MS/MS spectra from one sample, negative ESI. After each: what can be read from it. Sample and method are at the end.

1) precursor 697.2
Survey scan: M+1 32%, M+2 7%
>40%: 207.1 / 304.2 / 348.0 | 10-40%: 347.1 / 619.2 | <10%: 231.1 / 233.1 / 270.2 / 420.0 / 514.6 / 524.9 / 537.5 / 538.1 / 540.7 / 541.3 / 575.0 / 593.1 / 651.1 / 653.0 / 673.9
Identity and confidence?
Tentatively Ampicillin, CC1(C)SC2C(NC(=O)C(N)c3ccccc3)C(=O)N2C1C(=O)O or a related isomer (C16H19N3O4S, [2M-H]-). Another ion of the same compound would help confirm this. Estimated probability 0.58. RT = 2.9 min Collision energy 35.

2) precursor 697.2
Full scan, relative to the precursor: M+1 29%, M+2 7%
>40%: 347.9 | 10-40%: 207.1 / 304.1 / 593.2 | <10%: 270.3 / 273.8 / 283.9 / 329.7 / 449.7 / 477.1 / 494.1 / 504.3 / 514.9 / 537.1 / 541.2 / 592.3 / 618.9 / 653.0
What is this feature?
Ion formula probably C32H37N6O8S2-. Another ion of the same compound would help confirm this. RT = 2.8 min Collision energy 35.

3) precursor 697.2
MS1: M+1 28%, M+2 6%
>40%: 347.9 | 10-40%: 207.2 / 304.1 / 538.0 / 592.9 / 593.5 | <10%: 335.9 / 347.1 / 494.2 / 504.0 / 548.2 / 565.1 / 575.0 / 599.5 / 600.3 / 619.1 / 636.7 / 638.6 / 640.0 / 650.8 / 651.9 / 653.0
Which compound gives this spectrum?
Ion formula probably C32H37N6O8S2-. Another ion of the same compound would help confirm this. RT = 2.5 min Collision energy 35.

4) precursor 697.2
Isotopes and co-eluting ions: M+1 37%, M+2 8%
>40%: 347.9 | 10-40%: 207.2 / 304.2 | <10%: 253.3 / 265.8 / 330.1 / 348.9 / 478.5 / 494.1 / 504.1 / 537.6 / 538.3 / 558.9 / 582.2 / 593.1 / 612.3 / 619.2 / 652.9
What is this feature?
Ion formula probably C32H37N6O8S2-. Another ion of the same compound would help confirm this. RT = 2.6 min Collision energy 35.

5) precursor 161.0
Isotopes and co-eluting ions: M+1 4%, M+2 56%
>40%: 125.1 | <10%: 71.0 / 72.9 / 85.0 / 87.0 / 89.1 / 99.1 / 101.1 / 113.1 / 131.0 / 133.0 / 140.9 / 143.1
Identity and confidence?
Ion formula probably C6H3Cl2O-. May be an in-source fragment. RT = 2.8 min Collision energy 35.

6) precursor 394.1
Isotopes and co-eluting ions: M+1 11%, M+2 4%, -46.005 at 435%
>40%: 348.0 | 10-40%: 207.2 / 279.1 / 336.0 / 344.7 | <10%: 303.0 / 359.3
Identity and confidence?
Ion formula probably C17H20N3O6S-. Another ion of the same compound would help confirm this. RT = 2.5 min Collision energy 35.

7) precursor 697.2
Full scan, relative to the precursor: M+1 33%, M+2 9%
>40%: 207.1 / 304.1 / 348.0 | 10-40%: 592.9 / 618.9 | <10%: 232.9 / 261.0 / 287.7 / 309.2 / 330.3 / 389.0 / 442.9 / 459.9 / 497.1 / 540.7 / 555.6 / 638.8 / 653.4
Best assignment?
Tentatively Ampicillin, CC1(C)SC2C(NC(=O)C(N)c3ccccc3)C(=O)N2C1C(=O)O or a related isomer (C16H19N3O4S, [2M-H]-). Another ion of the same compound would help confirm this. Estimated probability 0.64. RT = 2.5 min Collision energy 35.

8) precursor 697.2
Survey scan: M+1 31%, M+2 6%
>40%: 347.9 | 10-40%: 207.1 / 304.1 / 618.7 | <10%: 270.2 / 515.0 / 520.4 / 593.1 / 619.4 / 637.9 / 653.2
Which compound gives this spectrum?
Ion formula probably C32H37N6O8S2-. Another ion of the same compound would help confirm this. RT = 2.8 min Collision energy 35.

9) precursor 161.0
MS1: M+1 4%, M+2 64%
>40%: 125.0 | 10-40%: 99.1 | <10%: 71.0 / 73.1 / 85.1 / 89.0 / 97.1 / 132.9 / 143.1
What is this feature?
Ion formula probably C6H3Cl2O-. May be an in-source fragment. RT = 2.5 min Collision energy 35.

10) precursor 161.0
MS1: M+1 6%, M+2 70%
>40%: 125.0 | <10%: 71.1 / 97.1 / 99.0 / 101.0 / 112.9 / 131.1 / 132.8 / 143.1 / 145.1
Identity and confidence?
Ion formula probably C6H3Cl2O-. May be an in-source fragment. RT = 2.5 min Collision energy 35.

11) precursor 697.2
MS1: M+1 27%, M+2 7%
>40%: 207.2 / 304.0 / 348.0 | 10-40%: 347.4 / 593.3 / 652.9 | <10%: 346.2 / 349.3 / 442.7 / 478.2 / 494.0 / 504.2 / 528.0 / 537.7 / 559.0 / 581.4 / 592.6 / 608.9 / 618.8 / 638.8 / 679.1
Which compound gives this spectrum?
Tentatively Ampicillin, CC1(C)SC2C(NC(=O)C(N)c3ccccc3)C(=O)N2C1C(=O)O or a related isomer (C16H19N3O4S, [2M-H]-). Another ion of the same compound would help confirm this. Estimated probability 0.62. RT = 2.5 min Collision energy 35.

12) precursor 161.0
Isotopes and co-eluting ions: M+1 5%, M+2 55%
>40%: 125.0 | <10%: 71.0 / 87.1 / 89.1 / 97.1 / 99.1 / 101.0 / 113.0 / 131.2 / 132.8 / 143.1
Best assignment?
Ion formula probably C6H3Cl2O-. May be an in-source fragment. RT = 2.8 min Collision energy 35.

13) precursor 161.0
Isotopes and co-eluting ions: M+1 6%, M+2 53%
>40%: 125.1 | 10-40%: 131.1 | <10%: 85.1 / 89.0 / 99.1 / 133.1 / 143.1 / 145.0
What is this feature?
Composition C6H3Cl2O-; not identified further. May be an in-source fragment. RT = 2.7 min Collision energy 35.

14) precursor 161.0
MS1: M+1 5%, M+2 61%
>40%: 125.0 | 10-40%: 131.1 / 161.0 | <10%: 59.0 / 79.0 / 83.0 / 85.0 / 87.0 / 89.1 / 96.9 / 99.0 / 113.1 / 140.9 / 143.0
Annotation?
Composition C6H3Cl2O-; not identified further. May be an in-source fragment. RT = 2.4 min Collision energy 35.

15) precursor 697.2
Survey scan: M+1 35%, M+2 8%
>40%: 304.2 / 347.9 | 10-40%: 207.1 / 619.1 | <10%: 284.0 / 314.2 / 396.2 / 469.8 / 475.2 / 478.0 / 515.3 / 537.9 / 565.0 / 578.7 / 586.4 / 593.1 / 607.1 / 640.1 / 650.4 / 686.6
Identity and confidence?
Tentatively Ampicillin, CC1(C)SC2C(NC(=O)C(N)c3ccccc3)C(=O)N2C1C(=O)O or a related isomer (C16H19N3O4S, [2M-H]-). Another ion of the same compound would help confirm this. Estimated probability 0.68. RT = 2.5 min Collision energy 35.

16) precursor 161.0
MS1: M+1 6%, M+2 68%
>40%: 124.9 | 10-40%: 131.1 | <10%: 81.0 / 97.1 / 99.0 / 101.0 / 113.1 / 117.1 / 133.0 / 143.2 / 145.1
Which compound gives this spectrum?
Composition C6H3Cl2O-; not identified further. May be an in-source fragment. RT = 2.8 min Collision energy 35.

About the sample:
Listed for the study as a whole: Jatropha curcas, blank sample
Mass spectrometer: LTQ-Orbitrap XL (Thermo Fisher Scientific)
Sample: tissue: fruit; organism: Jatropha curcas; isolate: KDRI2022_SE15_JC0001; dev stage: stage 1 (female flower-buds)
Dataset: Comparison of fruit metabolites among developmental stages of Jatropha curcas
